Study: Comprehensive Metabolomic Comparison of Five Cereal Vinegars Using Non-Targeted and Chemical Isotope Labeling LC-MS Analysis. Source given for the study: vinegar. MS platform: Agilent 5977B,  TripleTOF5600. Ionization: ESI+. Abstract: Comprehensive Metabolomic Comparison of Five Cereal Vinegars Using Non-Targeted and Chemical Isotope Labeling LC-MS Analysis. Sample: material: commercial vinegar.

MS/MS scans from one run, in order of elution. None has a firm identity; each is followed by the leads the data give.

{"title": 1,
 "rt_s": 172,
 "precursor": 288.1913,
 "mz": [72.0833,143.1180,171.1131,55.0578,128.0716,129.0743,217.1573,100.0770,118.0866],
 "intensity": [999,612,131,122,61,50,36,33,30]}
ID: Ion formula C13H26N3O4+; adduct and structure open. A better scan would help confirm this. Much of the strong signal is not assigned to this ion.

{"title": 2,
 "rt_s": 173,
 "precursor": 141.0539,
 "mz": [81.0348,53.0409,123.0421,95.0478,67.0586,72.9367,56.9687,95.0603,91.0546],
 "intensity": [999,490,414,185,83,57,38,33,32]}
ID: Ion formula probably C7H9O3+. The call may need more than this one scan.

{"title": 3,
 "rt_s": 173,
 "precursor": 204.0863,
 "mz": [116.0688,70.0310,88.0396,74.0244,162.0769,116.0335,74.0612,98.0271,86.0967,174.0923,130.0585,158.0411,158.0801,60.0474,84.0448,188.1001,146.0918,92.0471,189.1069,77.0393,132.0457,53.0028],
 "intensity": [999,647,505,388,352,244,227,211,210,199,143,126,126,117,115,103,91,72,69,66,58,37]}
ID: Ion formula probably C8H14NO5+. The call may need more than this one scan.

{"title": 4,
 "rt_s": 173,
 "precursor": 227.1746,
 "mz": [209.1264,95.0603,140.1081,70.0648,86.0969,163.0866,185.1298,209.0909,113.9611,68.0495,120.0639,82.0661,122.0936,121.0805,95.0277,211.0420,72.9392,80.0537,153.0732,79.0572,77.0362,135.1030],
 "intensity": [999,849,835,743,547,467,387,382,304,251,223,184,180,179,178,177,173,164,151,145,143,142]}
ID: Ion formula probably C12H23N2O2+.

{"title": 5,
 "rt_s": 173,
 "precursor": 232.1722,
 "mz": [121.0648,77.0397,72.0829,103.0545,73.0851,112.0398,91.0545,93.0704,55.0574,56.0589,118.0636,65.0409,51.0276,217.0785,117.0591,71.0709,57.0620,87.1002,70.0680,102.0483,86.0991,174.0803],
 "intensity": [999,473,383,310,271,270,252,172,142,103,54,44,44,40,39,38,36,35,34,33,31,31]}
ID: [M+H]+ of C11H22N2O3; a weak lead is Valylleucine, CC(C)CC(NC(=O)C(N)C(C)C)C(=O)O or something close to it. What was isolated is the M+1 isotope of that ion. Confidence 0.57.

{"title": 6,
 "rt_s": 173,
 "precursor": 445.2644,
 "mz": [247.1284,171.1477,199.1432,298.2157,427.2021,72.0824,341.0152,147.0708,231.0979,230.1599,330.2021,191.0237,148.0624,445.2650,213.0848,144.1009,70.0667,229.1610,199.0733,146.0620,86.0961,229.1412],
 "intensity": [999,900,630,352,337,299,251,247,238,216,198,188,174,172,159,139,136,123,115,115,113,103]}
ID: Small ions: 86.0961 C5H12N+.

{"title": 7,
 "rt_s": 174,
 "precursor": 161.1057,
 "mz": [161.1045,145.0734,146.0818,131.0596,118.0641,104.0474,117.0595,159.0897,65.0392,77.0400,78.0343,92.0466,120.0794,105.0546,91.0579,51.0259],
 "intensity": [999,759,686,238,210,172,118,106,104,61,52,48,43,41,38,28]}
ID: Small ions: 146.0818 C6H12NO3+, 105.0546 C4H9O3+, 65.0392 C5H5+.

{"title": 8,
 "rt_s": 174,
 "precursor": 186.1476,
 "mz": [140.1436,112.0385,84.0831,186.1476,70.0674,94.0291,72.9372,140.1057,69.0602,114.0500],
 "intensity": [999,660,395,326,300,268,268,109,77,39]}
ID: Ion formula probably C10H20NO2+. The call may need more than this one scan.

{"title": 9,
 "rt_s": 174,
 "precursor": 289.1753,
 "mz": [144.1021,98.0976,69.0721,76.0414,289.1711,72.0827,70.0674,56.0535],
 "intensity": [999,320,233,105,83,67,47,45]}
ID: Candidate ion formulas, none certain: C13H25N2O5+ (39% of fragment height). Top candidate: [M+H]+ of C13H24N2O5. Under C13H25N2O5+: fragments: 144.1021 C7H14NO2+, 98.0976 C6H12N+.

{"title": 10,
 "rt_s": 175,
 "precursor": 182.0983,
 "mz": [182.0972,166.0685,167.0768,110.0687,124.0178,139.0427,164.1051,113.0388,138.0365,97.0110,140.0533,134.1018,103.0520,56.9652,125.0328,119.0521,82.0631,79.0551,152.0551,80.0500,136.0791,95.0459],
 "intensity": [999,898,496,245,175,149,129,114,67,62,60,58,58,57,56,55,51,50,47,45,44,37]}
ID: Small ions: 113.0388 C9H5+. Candidate ion formulas, none certain: C10H16NS+ (43% of fragment height).

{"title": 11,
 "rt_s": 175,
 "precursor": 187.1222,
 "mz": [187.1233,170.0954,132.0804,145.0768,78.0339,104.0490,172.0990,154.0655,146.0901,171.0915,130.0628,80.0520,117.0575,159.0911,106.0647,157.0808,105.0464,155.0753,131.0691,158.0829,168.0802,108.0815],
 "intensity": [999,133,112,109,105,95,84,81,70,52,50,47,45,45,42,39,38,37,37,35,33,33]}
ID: Ion formula probably C12H15N2+. The call may need more than this one scan.

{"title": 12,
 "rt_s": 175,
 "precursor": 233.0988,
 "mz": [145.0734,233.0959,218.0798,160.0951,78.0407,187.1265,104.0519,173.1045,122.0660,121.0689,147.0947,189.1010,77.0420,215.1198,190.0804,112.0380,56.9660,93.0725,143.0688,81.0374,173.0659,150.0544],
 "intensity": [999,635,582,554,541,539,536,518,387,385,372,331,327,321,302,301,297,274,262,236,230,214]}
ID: Not annotated.

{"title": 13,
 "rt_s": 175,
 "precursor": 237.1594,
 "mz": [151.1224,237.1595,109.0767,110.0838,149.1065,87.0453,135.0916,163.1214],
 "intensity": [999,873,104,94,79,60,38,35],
 "annotation": ["C9H15N2+","C13H21N2O2+ (precursor)","C6H9N2+","","","C4H7O2+","",""]}
ID: Likely formula C13H20N2O2 ([M+H]+, ion C13H21N2O2+). Confidence 0.77.

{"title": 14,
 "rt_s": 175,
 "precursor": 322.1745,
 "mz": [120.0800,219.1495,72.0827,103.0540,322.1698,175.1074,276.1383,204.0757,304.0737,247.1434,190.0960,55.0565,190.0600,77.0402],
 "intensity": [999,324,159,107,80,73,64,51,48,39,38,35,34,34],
 "annotation": ["C8H10N+","C13H19N2O+","","C8H7+","","C7H15N2O3+","","","","","","","",""]}
ID: [M+H]+ of C16H23N3O4; a weak lead is Phe-Val-Gly, CC(C)C(NC(=O)C(N)Cc1ccccc1)C(=O)NCC(=O)O or something close to it. Likely class: Polypeptides. Confidence 0.69.
Ranked candidates for C16H23N3O4 [M+H]+: Phe-Val-Gly, CC(C)C(NC(=O)C(N)Cc1ccccc1)C(=O)NCC(=O)O, p=69% | something else, p=31%

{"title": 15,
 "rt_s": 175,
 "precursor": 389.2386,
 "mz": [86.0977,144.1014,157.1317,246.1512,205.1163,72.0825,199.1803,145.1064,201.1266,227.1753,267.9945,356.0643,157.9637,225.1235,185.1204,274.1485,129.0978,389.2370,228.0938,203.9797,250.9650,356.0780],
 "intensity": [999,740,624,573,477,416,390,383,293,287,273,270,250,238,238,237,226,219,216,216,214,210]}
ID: Small ions: 86.0977 C5H12N+. Commonly read as 86.0977 (leucine or isoleucine immonium), though other structures fit.

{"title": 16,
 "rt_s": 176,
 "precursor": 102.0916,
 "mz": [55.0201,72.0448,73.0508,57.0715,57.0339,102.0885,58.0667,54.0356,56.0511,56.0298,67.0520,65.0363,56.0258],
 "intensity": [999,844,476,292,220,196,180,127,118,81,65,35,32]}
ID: Ion formula probably C5H12NO+. The call may need more than this one scan.

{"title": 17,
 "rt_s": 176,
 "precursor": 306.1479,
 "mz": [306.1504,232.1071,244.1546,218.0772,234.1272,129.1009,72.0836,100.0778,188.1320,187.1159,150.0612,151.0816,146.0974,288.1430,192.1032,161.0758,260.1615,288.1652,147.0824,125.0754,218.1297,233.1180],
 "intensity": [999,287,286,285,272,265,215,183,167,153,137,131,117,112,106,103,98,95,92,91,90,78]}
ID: Ion formula C12H24N3O4S+; adduct and structure open. A better scan would help confirm this.

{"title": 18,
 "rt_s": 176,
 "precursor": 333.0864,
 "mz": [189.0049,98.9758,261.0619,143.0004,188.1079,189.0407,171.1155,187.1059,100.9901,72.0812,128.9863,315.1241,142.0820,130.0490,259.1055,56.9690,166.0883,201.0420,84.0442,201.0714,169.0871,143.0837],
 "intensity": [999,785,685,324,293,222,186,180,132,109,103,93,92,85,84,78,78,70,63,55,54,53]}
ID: Small ions: 84.0442 C4H6NO+, 72.0812 C4H10N+.

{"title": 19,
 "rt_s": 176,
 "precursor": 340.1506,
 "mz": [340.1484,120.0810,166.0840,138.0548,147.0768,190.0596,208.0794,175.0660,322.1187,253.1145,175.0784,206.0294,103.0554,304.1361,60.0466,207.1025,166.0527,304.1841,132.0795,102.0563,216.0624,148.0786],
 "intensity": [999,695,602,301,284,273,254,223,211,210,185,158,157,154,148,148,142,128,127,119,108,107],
 "annotation": ["C15H22N3O6+ (precursor)","C8H10N+","","C7H8NO2+","C5H11N2O3+","","","","C15H18N2O6+•","","","","C8H7+","","","C12H15O3+","C11H6N2+•","","","C4H8NO2+","C7H10N3O5+",""]}
ID: Ion formula probably C15H22N3O6+. Confidence 0.57.
Ranked candidates for C15H21N3O6 [M+H]+: Ser-Ser-Phe, NC(CO)C(=O)NC(CO)C(=O)NC(Cc1ccccc1)C(=O)O, p=38% | Phe-Ser-Ser, NC(Cc1ccccc1)C(=O)NC(CO)C(=O)NC(CO)C(=O)O, p=5% | something else, p=57%

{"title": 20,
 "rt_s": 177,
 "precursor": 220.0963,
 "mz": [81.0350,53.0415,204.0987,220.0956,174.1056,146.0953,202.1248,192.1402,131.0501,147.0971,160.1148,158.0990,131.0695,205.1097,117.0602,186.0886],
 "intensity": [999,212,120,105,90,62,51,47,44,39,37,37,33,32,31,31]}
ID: Ion formula C12H14NO3+; adduct and structure open. A better scan would help confirm this.

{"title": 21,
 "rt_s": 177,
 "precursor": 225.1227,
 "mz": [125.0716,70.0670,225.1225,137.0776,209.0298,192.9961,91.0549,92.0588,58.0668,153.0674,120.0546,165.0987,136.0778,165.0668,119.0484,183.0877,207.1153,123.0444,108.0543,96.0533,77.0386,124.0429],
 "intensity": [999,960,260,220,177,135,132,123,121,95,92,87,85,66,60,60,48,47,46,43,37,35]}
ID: Likely formula C11H16N2O3 ([M+H]+, ion C11H17N2O3+). Much of the strong signal is not assigned to this ion.

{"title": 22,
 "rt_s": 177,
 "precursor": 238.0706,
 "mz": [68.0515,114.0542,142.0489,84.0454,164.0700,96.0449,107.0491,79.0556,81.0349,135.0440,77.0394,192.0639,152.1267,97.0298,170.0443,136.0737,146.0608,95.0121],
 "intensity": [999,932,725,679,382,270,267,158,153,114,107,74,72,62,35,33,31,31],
 "annotation": ["","C5H8NO2+","","C4H6NO+","C9H10NO2+","C5H6NO+","C7H7O+","","","C8H7O2+","C6H5+","","","C5H5O2+","","","",""]}
ID: Ion formula C11H12NO5+; adduct and structure open. Likely class: Carboxylic acids and derivatives. Confidence 0.99.
